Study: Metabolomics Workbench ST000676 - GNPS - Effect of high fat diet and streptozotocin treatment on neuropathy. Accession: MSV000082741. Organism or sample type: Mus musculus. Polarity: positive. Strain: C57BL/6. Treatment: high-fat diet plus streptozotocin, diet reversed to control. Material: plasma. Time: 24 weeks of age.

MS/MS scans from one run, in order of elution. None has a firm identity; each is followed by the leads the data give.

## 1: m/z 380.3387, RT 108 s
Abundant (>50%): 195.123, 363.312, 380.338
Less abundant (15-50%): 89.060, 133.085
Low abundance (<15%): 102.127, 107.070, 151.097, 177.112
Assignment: [M+NH4]+ of C20H42O5; probably 3,6,9,12-Tetraoxatetracosan-1-ol, CCCCCCCCCCCCOCCOCCOCCOCCO or a near isomer. Class: Organooxygen compounds. (p = 0.79).
Candidates for C20H42O5 [M+NH4]+, with the chance of each: 0.79 3,6,9,12-Tetraoxatetracosan-1-ol, CCCCCCCCCCCCOCCOCCOCCOCCO; 0.04 2-[2-[2-[2-(3-methylundecoxy)ethoxy]ethoxy]ethoxy]ethanol, CCCCCCCCC(C)CCOCCOCCOCCOCCO; 0.17 other
Assigned peaks: 195.123 C8H19O5+ (C12H27N lost); 363.312 C20H43O5+ (NH3 lost); 380.338 C20H46NO5+ (precursor)

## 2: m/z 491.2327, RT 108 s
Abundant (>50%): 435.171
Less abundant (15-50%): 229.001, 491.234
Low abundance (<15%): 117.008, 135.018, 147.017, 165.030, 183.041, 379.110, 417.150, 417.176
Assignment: Best ion formula, uncertain: C23H41O7P2+. Class: Benzene and substituted derivatives. (p = 0.59).
Assigned peaks: 165.030 C5H10O4P+; 229.001 C5H11O6P2+; 379.110 C15H25O7P2+ (C8H16 lost); 435.171 C19H33O7P2+ (C4H8 lost); 491.234 C23H41O7P2+ (precursor)

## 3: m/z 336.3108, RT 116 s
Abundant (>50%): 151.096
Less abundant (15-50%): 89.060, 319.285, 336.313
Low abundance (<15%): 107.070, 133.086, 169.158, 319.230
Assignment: [M+NH4]+ of C18H38O4; probably Triethylene Glycol Monododecyl Ether, CCCCCCCCCCCCOCCOCCOCCO or a near isomer. (p = 0.80).
Candidates for C18H38O4 [M+NH4]+, with the chance of each: 0.80 Triethylene Glycol Monododecyl Ether, CCCCCCCCCCCCOCCOCCOCCO; 0.03 2-[2-[2-(10-methylundecoxy)ethoxy]ethoxy]ethanol, CC(C)CCCCCCCCCOCCOCCOCCO; 0.17 other
Assigned peaks: 151.096 C6H15O4+ (C12H27N lost); 169.158 C11H21O+ (C7H21NO3 lost); 319.285 C18H39O4+ (NH3 lost); 336.313 C18H42NO4+ (precursor)

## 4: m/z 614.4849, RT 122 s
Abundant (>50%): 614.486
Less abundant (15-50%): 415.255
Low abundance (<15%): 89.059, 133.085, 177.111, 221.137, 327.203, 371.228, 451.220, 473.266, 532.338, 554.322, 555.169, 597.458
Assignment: C31H68NO10+; most likely C31H64O10 as [M+NH4]+. No structure assigned. (p = 0.85).
Candidates for C31H64O10 [M+NH4]+, with the chance of each: 0.17 CCCCCCCCCCCCCOCCOCCOCCOCCOCCOCCOCCOCCOCCO; 0.07 CC(C)CCCCCCCCCCOCCOCCOCCOCCOCCOCCOCCOCCOCCO; 0.06 CCCCCCCCCCCC(C)OCCOCCOCCOCCOCCOCCOCCOCCOCCO (in silico); 0.70 other
Assigned peaks: 89.059 C4H9O2+; 133.085 C6H13O3+; 177.111 C8H17O4+; 221.137 C10H21O5+; 371.228 C16H35O9+; 415.255 C18H39O10+ (C13H29N lost); 597.458 C31H65O10+ (NH3 lost); 614.486 C31H68NO10+ (precursor)

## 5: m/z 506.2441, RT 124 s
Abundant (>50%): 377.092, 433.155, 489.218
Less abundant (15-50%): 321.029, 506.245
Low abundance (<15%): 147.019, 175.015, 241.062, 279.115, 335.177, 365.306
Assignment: C23H42NO7P2+; most likely C23H38O7P2 as [M+NH4]+. No structure assigned. (p = 0.81).
Candidates for C23H38O7P2 [M+NH4]+, with the chance of each: 0.18 CC(C)(C)c1cc(C(C)(C)C)c(OP2OCC3(CO2)COP(=O)(O)OC3)c(C(C)(C)C)c1 (in silico); 0.82 other
Assigned peaks: 147.019 C5H8O3P+; 321.029 C11H15O7P2+ (C12H27N lost); 377.092 C15H23O7P2+ (C8H19N lost); 433.155 C19H31O7P2+ (C4H11N lost); 489.218 C23H39O7P2+ (NH3 lost); 506.245 C23H42NO7P2+ (precursor)

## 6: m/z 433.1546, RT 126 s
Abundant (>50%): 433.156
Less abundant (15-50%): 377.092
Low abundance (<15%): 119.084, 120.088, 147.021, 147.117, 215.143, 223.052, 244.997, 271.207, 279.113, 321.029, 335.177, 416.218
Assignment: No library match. No formula scored well. Neutral losses: C4H8 to 377.092, H3PO4 to 335.177.

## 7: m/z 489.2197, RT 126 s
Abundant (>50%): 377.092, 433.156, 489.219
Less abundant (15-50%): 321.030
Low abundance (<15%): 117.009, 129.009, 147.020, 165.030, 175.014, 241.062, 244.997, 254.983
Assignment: Best ion formula, uncertain: C23H39O7P2+. Another ion of the same compound would help confirm this. (p = 0.79).
Assigned peaks: 147.020 C5H8O3P+; 321.030 C11H15O7P2+ (C12H24 lost); 377.092 C15H23O7P2+ (C8H16 lost); 433.156 C19H31O7P2+ (C4H8 lost); 489.219 C23H39O7P2+ (precursor)

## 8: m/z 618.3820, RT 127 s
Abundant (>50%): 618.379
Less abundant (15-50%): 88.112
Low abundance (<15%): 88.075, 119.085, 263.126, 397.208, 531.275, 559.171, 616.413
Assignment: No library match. Formula candidates: C38H52NO6+ (score 0.22, explains 78%). Fragments with one fitting formula: 88.112 C5H14N+.

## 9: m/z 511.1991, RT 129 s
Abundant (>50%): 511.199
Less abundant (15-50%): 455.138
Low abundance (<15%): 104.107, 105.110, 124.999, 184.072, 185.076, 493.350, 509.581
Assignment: C23H38NaO7P2+; most likely C23H38O7P2 as [M+Na]+. No structure assigned. Another ion of the same compound would help confirm this. (p = 0.72).
Assigned peaks: 455.138 C19H30NaO7P2+ (C4H8 lost); 511.199 C23H38NaO7P2+ (precursor)

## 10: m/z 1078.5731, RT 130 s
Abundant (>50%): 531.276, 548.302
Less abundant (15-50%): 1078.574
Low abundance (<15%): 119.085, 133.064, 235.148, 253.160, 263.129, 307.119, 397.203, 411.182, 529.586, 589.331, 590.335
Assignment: Best ion formula, uncertain: C66H80NO12+. Another ion of the same compound would help confirm this. Some main peaks are unassigned, so the spectrum may be mixed.

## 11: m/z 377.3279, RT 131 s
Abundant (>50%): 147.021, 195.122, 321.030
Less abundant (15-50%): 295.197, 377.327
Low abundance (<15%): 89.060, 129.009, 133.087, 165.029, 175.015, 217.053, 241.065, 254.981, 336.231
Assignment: Best ion formula, uncertain: C21H45O5+.

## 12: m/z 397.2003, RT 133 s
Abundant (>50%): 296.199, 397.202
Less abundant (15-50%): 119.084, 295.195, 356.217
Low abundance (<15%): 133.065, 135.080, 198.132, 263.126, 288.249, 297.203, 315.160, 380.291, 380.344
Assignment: Best ion formula, uncertain: C24H29O5+. A better scan would help confirm this. Some main peaks are unassigned, so the spectrum may be mixed.

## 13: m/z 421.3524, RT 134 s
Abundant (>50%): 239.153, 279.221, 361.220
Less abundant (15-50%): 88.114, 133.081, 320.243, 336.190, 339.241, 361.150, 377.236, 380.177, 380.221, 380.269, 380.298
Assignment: Best ion formula, uncertain: C23H49O6+. A better scan would help confirm this.

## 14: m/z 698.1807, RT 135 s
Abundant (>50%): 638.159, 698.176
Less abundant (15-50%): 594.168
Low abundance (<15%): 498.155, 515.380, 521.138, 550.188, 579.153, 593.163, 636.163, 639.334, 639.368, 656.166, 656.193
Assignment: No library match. Formula candidates: C26H36NO21+ (score 0.09, explains 81%). Neutral losses: C2H4O2 to 638.159.

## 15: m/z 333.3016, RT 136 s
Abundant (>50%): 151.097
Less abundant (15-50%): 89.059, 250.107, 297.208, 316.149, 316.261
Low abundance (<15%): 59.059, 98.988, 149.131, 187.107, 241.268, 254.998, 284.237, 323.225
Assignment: The ion is C19H41O4+. A better scan would help confirm this.

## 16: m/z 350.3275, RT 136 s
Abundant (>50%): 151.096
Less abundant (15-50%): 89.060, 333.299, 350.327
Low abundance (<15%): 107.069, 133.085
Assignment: [M+NH4]+ of C19H40O4; probably 2-[2-(2-tridecoxyethoxy)ethoxy]ethanol, CCCCCCCCCCCCCOCCOCCOCCO or a near isomer. Class: Organooxygen compounds. (p = 0.71).
Candidates for C19H40O4 [M+NH4]+, with the chance of each: 0.71 2-[2-(2-tridecoxyethoxy)ethoxy]ethanol, CCCCCCCCCCCCCOCCOCCOCCO; 0.29 other
Assigned peaks: 151.096 C6H15O4+ (C13H29N lost); 333.299 C19H41O4+ (NH3 lost); 350.327 C19H44NO4+ (precursor)

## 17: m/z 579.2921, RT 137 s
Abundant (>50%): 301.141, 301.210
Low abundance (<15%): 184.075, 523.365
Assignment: Best ion formula, uncertain: C32H44NaO8+. A better scan would help confirm this. (p = 0.88)

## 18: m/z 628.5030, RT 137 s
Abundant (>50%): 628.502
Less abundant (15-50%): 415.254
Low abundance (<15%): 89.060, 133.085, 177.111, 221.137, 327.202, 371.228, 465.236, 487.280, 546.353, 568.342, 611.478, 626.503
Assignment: C32H70NO10+; most likely C32H66O10 as [M+NH4]+. No structure assigned. (p = 0.85).
Candidates for C32H66O10 [M+NH4]+, with the chance of each: 0.44 CCCCCCCCCCCCCCOCCOCCOCCOCCOCCOCCOCCOCCOCCO; 0.03 CCCCCCCCCCCCC(C)OCCOCCOCCOCCOCCOCCOCCOCCOCCO (in silico); 0.53 other
Assigned peaks: 89.060 C4H9O2+; 133.085 C6H13O3+; 177.111 C8H17O4+; 221.137 C10H21O5+; 327.202 C14H31O8+; 371.228 C16H35O9+; 415.254 C18H39O10+; 611.478 C32H67O10+ (NH3 lost); 628.502 C32H70NO10+ (precursor)

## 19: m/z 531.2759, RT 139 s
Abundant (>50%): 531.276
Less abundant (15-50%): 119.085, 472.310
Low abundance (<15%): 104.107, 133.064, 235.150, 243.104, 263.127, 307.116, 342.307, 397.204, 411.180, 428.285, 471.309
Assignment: Best ion formula, uncertain: C33H39O6+. Another ion of the same compound would help confirm this. (p = 0.87).
Assigned peaks: 119.085 C9H11+; 133.064 C9H9O+; 263.127 C15H19O4+; 307.116 C16H19O6+; 397.204 C24H29O5+ (C9H10O lost); 411.180 C24H27O6+ (C9H12 lost); 531.276 C33H39O6+ (precursor)

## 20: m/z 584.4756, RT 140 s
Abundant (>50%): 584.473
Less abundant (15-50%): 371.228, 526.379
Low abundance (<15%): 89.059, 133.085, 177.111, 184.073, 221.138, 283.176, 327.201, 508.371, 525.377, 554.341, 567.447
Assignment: [M+NH4]+ of C30H62O9; a weak lead is CCCCCCCCCCCCCCOCCOCCOCCOCCOCCOCCOCCOCCO or something close to it. Class: Organooxygen compounds. (p = 0.51).
Candidates for C30H62O9 [M+NH4]+, with the chance of each: 0.39 CCCCCCCCCCCCCCOCCOCCOCCOCCOCCOCCOCCOCCO; 0.05 CCCCCCCCCCCCC(C)OCCOCCOCCOCCOCCOCCOCCOCCO (in silico); 0.56 other
Assigned peaks: 89.059 C4H9O2+; 133.085 C6H13O3+; 177.111 C8H17O4+; 221.138 C10H21O5+; 327.201 C14H31O8+; 371.228 C16H35O9+; 567.447 C30H63O9+ (NH3 lost); 584.473 C30H66NO9+ (precursor)

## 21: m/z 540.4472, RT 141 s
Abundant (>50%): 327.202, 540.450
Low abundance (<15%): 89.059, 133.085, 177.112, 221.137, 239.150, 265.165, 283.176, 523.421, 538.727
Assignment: C28H62NO8+; most likely C28H58O8 as [M+NH4]+. No structure assigned. (p = 0.87).
Candidates for C28H58O8 [M+NH4]+, with the chance of each: 0.26 CCCCCCCCCCCCCCOCCOCCOCCOCCOCCOCCOCCO; 0.06 CCCCCCCCCCCCC(C)OCCOCCOCCOCCOCCOCCOCCO (in silico); 0.68 other
Assigned peaks: 327.202 C14H31O8+; 523.421 C28H59O8+ (NH3 lost); 540.450 C28H62NO8+ (precursor)

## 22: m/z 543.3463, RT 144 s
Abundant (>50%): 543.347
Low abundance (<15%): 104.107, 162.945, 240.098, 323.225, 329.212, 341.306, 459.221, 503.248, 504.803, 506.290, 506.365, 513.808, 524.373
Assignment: Best ion formula, uncertain: C27H53NaO7P+. Another ion of the same compound would help confirm this.

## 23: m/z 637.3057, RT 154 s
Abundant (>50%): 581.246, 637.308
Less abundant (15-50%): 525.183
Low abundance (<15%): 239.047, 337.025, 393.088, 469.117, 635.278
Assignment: Best ion formula, uncertain: C33H51O8P2+. Another ion of the same compound would help confirm this. (p = 0.76).
Assigned peaks: 393.088 C15H23O8P2+; 469.117 C21H27O8P2+ (C12H24 lost); 525.183 C25H35O8P2+ (C8H16 lost); 581.246 C29H43O8P2+ (C4H8 lost); 637.308 C33H51O8P2+ (precursor)

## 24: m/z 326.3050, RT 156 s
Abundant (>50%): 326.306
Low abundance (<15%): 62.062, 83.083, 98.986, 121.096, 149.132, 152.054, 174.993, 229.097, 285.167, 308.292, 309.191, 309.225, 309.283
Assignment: Best ion formula, uncertain: C20H40NO2+.

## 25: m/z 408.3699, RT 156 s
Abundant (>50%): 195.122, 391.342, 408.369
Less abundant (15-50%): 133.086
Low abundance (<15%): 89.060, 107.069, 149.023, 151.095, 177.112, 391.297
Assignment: [M+NH4]+ of C22H46O5; a weak lead is 2-[2-[2-(2-tetradecoxyethoxy)ethoxy]ethoxy]ethanol, CCCCCCCCCCCCCCOCCOCCOCCOCCO or something close to it. Class: Organooxygen compounds. (p = 0.51).
Candidates for C22H46O5 [M+NH4]+, with the chance of each: 0.51 2-[2-[2-(2-tetradecoxyethoxy)ethoxy]ethoxy]ethanol, CCCCCCCCCCCCCCOCCOCCOCCOCCO; 0.49 other
Assigned peaks: 195.122 C8H19O5+; 391.342 C22H47O5+ (NH3 lost); 408.369 C22H50NO5+ (precursor)

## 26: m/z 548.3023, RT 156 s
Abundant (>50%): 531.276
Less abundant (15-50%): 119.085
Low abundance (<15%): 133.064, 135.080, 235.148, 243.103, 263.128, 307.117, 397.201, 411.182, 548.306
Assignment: C33H42NO6+; most likely C33H38O6 as [M+NH4]+. No structure assigned. (p = 0.90).
Assigned peaks: 119.085 C9H11+; 133.064 C9H9O+; 263.128 C15H19O4+; 307.117 C16H19O6+; 397.201 C24H29O5+ (C9H13NO lost); 411.182 C24H27O6+ (C9H15N lost); 531.276 C33H39O6+ (NH3 lost); 548.306 C33H42NO6+ (precursor)

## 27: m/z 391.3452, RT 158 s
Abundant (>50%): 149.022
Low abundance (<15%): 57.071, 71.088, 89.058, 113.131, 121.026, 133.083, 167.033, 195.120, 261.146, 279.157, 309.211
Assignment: Best ion formula, uncertain: C22H47O5+. Another ion of the same compound would help confirm this.

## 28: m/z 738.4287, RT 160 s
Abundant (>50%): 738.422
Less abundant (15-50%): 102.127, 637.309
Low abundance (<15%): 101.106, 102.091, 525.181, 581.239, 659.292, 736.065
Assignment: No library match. Formula candidates: C35H64NO15+ (score 0.23, explains 85%). Fragments with one fitting formula: 102.127 C6H16N+.

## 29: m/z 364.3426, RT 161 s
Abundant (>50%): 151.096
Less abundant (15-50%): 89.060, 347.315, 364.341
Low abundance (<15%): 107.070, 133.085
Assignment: [M+NH4]+ of C20H42O4; probably 2-[2-(2-tetradecoxyethoxy)ethoxy]ethanol, CCCCCCCCCCCCCCOCCOCCOCCO or a near isomer. Class: Organooxygen compounds. (p = 0.72).
Candidates for C20H42O4 [M+NH4]+, with the chance of each: 0.72 2-[2-(2-tetradecoxyethoxy)ethoxy]ethanol, CCCCCCCCCCCCCCOCCOCCOCCO; 0.28 other
Assigned peaks: 151.096 C6H15O4+; 347.315 C20H43O4+ (NH3 lost); 364.341 C20H46NO4+ (precursor)
